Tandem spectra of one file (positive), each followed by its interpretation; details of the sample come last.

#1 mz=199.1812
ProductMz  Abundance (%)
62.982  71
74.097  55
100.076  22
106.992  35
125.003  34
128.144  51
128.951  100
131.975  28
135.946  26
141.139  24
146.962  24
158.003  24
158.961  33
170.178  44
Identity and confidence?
Ion formula C11H23N2O+; adduct and structure open. A better scan would help confirm this. Some main peaks are unassigned, so the spectrum may be mixed. RT 297 s.

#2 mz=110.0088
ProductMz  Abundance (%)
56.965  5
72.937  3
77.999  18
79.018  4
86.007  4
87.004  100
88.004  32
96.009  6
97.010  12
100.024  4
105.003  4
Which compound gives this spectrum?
Reads as magnesium adduct ion (MgC3H4NO2+). RT 297 s.

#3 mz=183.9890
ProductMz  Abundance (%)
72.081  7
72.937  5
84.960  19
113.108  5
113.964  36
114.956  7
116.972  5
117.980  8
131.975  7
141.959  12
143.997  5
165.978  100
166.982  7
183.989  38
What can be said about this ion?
Likely inorganic or metal-containing ion. RT 275 s.

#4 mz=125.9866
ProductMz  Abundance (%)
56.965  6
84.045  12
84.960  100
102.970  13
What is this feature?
Reads as calcium adduct ion (CaC3H4NO2+). RT 275 s.

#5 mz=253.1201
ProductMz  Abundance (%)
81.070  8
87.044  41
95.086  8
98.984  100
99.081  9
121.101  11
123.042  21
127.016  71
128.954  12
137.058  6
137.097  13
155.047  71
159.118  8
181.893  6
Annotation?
Ion C10H22O5P+, likely [M+H]+ of C10H21O5P; structure open. Likely class: Organic phosphoric acids and derivatives. RT 288 s.
Chance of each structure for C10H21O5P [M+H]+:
  diethoxyphosphoryl hexanoate, CCCCCC(=O)OP(=O)(OCC)OCC, p=0.06
  diethyl [(1S,2R)-2-hydroxycyclohexyl] phosphate, CCOP(=O)(OCC)OC1CCCCC1O, p=0.05
  not listed, p=0.89
Peak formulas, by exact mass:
  81.070 C6H9+
  87.044 C4H7O2+
  95.086 C7H11+
  98.984 H4O4P+
  99.081 C6H11O+
  121.101 C9H13+
  127.016 C2H8O4P+
  137.097 C9H13O+
  155.047 C4H12O4P+ loss of C6H10O

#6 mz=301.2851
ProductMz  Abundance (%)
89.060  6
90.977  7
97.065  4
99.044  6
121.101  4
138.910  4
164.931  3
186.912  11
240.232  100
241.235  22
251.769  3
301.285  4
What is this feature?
[M+H]+ of C17H36N2O2; a weak lead is lauramidopropyl dimethylamine oxide, CCCCCCCCCCCC(=O)NCCC[N+](C)(C)[O-] or something close to it. RT 298 s.
Chance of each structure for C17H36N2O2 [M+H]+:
  lauramidopropyl dimethylamine oxide, CCCCCCCCCCCC(=O)NCCC[N+](C)(C)[O-], p=0.63
  not listed, p=0.37
Peak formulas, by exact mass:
  97.065 C6H9O+
  99.044 C5H7O2+
  121.101 C9H13+
  240.232 C15H30NO+ loss of C2H7NO
  301.285 C17H37N2O2+ precursor

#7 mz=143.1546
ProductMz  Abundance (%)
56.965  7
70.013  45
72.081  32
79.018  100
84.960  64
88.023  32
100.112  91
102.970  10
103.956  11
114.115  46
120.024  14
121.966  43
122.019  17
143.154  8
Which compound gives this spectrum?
Ion C8H19N2+, likely [M+H]+ of C8H18N2; structure open. Some main peaks are unassigned, so the spectrum may be mixed. RT 290 s.

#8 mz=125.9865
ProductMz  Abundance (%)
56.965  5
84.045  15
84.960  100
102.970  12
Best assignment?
Reads as calcium adduct ion (CaC3H4NO2+). RT 297 s.

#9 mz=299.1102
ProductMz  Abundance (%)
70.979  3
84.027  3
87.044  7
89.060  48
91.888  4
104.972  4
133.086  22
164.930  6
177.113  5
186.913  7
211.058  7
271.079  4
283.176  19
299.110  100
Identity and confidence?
Likely Triethyl citrate, CCOC(=O)CC(O)(CC(=O)OCC)C(=O)OCC (C12H20O7, [M+Na]+). Likely class: Carboxylic acids and derivatives. This ion alone may not settle the call. RT 281 s.
Peak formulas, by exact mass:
  87.044 C4H7O2+ (*CC(=O)OCC)
  89.060 C4H9O2+ (*CC(=O)OCC)
  133.086 C6H13O3+
  177.113 C8H17O4+
  211.058 C8H12NaO5+ loss of C4H8O2
  271.079 C10H16NaO7+ loss of C2H4
  299.110 C12H20NaO7+ precursor

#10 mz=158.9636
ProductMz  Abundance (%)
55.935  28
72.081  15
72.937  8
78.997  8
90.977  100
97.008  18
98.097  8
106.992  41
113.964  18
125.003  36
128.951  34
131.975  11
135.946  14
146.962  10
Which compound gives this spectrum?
Likely inorganic or metal-containing ion. RT 276 s.

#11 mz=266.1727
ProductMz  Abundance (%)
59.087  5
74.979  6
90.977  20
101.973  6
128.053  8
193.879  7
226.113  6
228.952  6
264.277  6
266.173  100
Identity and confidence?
Ion formula C13H25NNaO3+; adduct and structure open. This ion alone may not settle the call. RT 288 s.

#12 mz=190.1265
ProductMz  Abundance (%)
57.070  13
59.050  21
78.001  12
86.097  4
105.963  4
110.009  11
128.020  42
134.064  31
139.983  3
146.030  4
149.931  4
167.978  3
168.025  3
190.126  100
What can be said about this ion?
Ion formula probably C9H20NOS+. RT 285 s.
Chance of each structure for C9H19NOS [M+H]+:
  dibutylcarbamothioic S-acid, CCCCN(CCCC)C(=O)S, p=0.15
  not listed, p=0.85
Peak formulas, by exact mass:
  57.070 C4H9+
  59.050 C3H7O+
  78.001 CH4NOS+
  86.097 C5H12N+
  134.064 C5H12NOS+ loss of C4H8
  190.126 C9H20NOS+ precursor

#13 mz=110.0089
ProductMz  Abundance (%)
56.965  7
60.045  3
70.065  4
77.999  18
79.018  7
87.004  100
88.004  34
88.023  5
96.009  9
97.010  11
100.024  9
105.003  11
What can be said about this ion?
Reads as magnesium adduct ion (MgC3H4NO2+). RT 274 s.

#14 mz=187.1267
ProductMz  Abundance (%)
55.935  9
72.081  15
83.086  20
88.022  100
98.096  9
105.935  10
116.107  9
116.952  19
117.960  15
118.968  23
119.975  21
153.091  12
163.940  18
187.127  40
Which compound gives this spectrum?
Tentatively 3-cyclohexyl-1,1-dimethylthiourea, CN(C)C(=S)NC1CCCCC1 (C9H18N2S, [M+H]+). RT 292 s.
Chance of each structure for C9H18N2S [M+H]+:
  3-cyclohexyl-1,1-dimethylthiourea, CN(C)C(=S)NC1CCCCC1, p=0.60
  not listed, p=0.40
Peak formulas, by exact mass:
  72.081 C4H10N+
  83.086 C6H11+
  88.022 C3H6NS+ loss of C6H13N
  98.096 C6H12N+ loss of C3H7NS
  187.127 C9H19N2S+ precursor

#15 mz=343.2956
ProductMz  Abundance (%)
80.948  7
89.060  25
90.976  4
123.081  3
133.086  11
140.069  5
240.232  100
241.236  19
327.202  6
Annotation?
Ion formula probably C19H39N2O3+. Likely class: Carboxylic acids and derivatives. This ion alone may not settle the call. RT 303 s.
Peak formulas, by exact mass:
  240.232 C15H30NO+

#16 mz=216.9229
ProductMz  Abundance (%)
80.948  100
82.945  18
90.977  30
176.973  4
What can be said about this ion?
Reads as salt cluster ion (C2O2ClF3Na3+). RT 278 s.

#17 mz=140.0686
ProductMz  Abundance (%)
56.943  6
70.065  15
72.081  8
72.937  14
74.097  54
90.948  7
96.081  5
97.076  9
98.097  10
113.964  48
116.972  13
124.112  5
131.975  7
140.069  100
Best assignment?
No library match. No confident formula. Low-mass fragments fit 72.081 C4H10N+, 70.065 C4H8N+. Often a marker: 70.065 (proline immonium); isomers are possible. RT 291 s.

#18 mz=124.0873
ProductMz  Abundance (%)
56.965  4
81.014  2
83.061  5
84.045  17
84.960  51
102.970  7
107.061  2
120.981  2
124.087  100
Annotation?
Ion formula probably C6H10N3+. This spectrum alone may not be enough to confirm it. RT 290 s.

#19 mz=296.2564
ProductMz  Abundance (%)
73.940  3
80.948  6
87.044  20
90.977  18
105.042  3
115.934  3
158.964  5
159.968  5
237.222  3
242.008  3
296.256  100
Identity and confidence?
Ion formula probably C16H35NNaO2+. This ion alone may not settle the call. RT 296 s.

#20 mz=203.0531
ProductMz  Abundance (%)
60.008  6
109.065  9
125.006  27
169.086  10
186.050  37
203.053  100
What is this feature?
Likely Diphenylsulfoxide, [O-][S+](c1ccccc1)c1ccccc1 (C12H10OS, [M+H]+). Likely class: Benzene and substituted derivatives. RT 289 s.
Chance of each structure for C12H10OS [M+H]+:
  Diphenylsulfoxide, [O-][S+](c1ccccc1)c1ccccc1, p=0.76
  not listed, p=0.24
Peak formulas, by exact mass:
  125.006 C6H5OS+ (*[S+]([O-])c1ccccc1)
  186.050 C12H10S+•
  203.053 C12H11OS+ precursor

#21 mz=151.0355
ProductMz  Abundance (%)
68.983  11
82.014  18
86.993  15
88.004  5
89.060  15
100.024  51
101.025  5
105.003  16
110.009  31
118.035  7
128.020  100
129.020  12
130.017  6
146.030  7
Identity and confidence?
Reads as magnesium adduct ion (MgC5H7N2O2+). RT 298 s.

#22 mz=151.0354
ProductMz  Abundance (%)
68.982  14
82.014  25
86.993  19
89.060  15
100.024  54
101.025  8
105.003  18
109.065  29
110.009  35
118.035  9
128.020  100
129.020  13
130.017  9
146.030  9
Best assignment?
Reads as magnesium adduct ion (MgC5H7N2O2+). RT 276 s.

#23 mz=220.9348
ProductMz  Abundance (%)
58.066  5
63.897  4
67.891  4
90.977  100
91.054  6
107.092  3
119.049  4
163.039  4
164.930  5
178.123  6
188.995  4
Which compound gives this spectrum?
Likely inorganic or metal-containing ion. A better scan would help confirm this. RT 284 s.

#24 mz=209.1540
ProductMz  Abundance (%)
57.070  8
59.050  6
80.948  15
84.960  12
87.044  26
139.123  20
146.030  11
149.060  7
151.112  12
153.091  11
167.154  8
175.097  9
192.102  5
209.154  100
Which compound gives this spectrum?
Ion formula probably C13H21O2+. A better scan would help confirm this. RT 285 s.

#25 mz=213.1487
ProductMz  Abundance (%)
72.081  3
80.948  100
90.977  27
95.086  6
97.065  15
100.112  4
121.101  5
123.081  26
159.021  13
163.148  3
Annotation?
Ion formula probably C12H21O3+. Some main peaks are unassigned, so the spectrum may be mixed. RT 279 s.

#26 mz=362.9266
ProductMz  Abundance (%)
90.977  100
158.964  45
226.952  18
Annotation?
Likely inorganic or metal-containing ion. RT 283 s.

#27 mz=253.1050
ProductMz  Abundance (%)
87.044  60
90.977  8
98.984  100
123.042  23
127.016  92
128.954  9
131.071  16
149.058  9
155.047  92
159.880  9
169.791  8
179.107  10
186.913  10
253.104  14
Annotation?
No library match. Ranked ion formulas (unconfirmed): C11H18NaO5+ (68% of fragment height). Low-mass fragments fit 131.071 C6H11O3+, 87.044 C4H7O2+. RT 285 s.

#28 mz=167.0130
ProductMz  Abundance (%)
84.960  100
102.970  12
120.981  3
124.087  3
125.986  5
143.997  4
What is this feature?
Likely inorganic or metal-containing ion. RT 276 s.

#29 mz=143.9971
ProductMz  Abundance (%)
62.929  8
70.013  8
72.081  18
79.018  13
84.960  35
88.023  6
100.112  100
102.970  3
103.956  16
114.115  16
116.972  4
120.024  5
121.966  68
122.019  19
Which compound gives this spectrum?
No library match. No confident formula. Low-mass fragments fit 79.018 C5H3O+. RT 299 s.

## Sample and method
MS platform: Q Exactive
Study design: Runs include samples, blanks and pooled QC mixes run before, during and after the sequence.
Project: Laboratory UC Berkeley Metabolomics
